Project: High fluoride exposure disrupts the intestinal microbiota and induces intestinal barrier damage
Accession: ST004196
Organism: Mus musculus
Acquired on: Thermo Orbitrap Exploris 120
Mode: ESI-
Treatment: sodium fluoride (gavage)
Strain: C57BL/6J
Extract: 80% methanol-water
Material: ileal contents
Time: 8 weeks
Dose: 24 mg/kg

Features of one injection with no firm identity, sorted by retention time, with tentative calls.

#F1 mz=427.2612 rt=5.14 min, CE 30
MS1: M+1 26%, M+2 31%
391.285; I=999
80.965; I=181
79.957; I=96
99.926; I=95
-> [M+Cl]- of C24H40O4; a weak lead is ChenoDeoxyCholic acid, CC(CCC(=O)O)C1CCC2C3C(O)CC4CC(O)CCC4(C)C3CCC12C or something close to it. Estimated probability 0.60.
Peak formulas, by exact mass: 391.285: C24H39O4- (HCl lost)
Candidates for C24H40O4 [M+Cl]-, with the chance of each: ChenoDeoxyCholic acid, CC(CCC(=O)O)C1CCC2C3C(O)CC4CC(O)CCC4(C)C3CCC12C: 0.17 | Deoxycholic acid, CC(CCC(=O)O)C1CCC2C3CCC4CC(O)CCC4(C)C3CC(O)C12C: 0.12 | Hyodeoxycholic acid, CC(CCC(=O)O)C1CCC2C3CC(O)C4CC(O)CCC4(C)C3CCC12C: 0.04 | something else: 0.67

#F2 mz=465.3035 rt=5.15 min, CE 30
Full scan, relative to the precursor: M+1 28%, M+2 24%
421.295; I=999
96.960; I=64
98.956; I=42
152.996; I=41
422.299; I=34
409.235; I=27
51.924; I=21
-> The ion is C27H45O4S-. This scan alone may not settle the call. Much of the strong signal is not assigned to this ion.

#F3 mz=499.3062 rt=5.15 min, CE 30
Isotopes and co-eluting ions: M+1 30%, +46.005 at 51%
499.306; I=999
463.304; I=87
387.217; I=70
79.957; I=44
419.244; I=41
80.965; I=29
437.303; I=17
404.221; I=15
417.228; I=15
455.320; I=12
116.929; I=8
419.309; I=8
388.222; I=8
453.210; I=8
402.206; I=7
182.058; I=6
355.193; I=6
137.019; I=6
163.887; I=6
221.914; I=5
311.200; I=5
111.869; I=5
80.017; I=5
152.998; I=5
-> The ion is C30H43O6-. This scan alone may not settle the call.

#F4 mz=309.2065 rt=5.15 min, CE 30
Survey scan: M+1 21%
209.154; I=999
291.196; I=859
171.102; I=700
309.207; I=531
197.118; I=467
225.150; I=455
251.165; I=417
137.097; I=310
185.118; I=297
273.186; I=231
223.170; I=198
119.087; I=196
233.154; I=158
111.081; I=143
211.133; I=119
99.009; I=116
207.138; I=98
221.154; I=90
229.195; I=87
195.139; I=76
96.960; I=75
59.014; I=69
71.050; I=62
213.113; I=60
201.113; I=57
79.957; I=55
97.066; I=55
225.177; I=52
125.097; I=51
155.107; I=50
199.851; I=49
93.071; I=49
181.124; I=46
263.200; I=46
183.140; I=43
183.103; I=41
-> The ion is C18H29O4-. This scan alone may not settle the call. Estimated probability 0.98.
Peak formulas, by exact mass: 59.014: C2H3O2- | 71.050: C4H7O- | 93.071: C7H9- | 97.066: C6H9O- | 99.009: C4H3O3- | 111.081: C7H11O- | 119.087: C9H11- | 125.097: C8H13O- | 137.097: C9H13O- | 155.107: C9H15O2- | 171.102: C9H15O3- | 183.103: C10H15O3- | 185.118: C10H17O3- | 195.139: C12H19O2- | 197.118: C11H17O3- | 201.113: C10H17O4- | 207.138: C13H19O2- | 209.154: C13H21O2- | 211.133: C12H19O3- (C6H10O lost) | 213.113: C11H17O4- (C7H12 lost) | 221.154: C14H21O2- (C4H8O2 lost) | 223.170: C14H23O2- (C4H6O2 lost) | 225.150: C13H21O3- (C5H8O lost) | 229.195: C17H25- (CH4O4 lost) | 233.154: C15H21O2- (C3H8O2 lost) | 251.165: C15H23O3- (C3H6O lost) | 263.200: C17H27O2- (CH2O2 lost) | 273.186: C18H25O2- (2 H2O lost) | 291.196: C18H27O3- (H2O lost) | 309.207: C18H29O4- precursor

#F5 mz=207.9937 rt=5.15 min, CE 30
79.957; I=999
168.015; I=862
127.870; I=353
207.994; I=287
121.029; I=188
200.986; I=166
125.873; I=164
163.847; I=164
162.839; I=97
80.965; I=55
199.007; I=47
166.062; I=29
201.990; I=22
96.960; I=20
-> Likely inorganic or metal-containing ion. This scan alone may not settle the call. Estimated probability 0.78.

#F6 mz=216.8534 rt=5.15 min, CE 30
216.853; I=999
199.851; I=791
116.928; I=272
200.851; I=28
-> Likely inorganic or metal-containing ion. Estimated probability 0.80.

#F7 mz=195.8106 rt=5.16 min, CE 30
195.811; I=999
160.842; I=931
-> Likely inorganic or metal-containing ion. This scan alone may not settle the call. Estimated probability 0.67.

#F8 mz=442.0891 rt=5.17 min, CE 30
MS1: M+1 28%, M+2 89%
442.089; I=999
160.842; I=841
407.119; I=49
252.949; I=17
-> Likely inorganic or metal-containing ion. This scan alone may not settle the call. Estimated probability 0.78.

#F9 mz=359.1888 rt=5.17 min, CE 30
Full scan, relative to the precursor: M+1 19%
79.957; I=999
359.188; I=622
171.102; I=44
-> Ion C18H31O5S-, likely [M-H]- of C18H32O5S; structure open. Class: Fatty Acyls. Estimated probability 0.87.
Peak formulas, by exact mass: 171.102: C9H15O3- | 359.188: C18H31O5S- precursor
Candidates for C18H32O5S [M-H]-, with the chance of each: 12-sulfooctadeca-9,12-dienoic acid, CCCCCC=C(CC=CCCCCCCCC(=O)O)S(=O)(=O)O: 0.17 | CCCCCC=CC=CC(CCCCCCCC(=O)O)S(=O)(=O)O (in silico): 0.09 | 2-sulfooctadeca-9,12-dienoic acid, CCCCCC=CCC=CCCCCCCC(C(=O)O)S(=O)(=O)O: 0.03 | CCCCCC=CC(C=CCCCCCCCC(=O)O)S(=O)(=O)O (in silico): 0.03 | something else: 0.68

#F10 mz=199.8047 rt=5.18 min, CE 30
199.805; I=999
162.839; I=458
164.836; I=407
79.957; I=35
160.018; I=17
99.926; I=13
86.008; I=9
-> Likely inorganic or metal-containing ion. This scan alone may not settle the call. Estimated probability 0.78.

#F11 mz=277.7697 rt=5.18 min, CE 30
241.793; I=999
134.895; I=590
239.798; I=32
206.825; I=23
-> Likely inorganic or metal-containing ion. Estimated probability 0.80.

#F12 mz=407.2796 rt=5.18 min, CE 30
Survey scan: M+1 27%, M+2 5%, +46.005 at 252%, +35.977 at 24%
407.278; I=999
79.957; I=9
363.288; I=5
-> Ion formula probably C24H39O5-. May be an in-source fragment.

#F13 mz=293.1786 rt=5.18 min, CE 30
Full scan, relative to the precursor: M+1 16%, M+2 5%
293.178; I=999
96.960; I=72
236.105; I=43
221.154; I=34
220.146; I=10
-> [M-H]- of C14H30O4S; a weak lead is Myristyl sulfate, CCCCCCCCCCCCCCOS(=O)(=O)O or something close to it. Class: Organic sulfuric acids and derivatives. Estimated probability 0.51.
Peak formulas, by exact mass: 96.960: HO4S- | 221.154: C14H21O2- (H8O2S lost) | 293.178: C14H29O4S- precursor
Candidates for C14H30O4S [M-H]-, with the chance of each: Myristyl sulfate, CCCCCCCCCCCCCCOS(=O)(=O)O: 0.51 | sodium-tetradecyl-sulfate, CCCCC(CC)CCC(CC(C)C)OS(=O)(=O)O: 0.11 | something else: 0.38

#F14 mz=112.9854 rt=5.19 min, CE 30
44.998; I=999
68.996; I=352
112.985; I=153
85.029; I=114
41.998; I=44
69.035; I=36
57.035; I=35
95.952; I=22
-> The ion is C2F3O2-. Much of the strong signal is not assigned to this ion.

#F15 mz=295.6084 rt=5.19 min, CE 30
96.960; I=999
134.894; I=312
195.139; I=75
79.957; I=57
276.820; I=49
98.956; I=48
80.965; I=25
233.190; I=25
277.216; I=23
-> Likely inorganic or metal-containing ion. Estimated probability 0.80.

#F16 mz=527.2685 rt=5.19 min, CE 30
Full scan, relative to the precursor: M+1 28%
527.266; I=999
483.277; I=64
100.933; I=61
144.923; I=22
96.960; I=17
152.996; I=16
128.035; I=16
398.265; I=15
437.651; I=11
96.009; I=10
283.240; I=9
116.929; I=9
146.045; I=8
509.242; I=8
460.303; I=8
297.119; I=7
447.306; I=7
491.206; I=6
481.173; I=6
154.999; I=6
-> Unassigned.
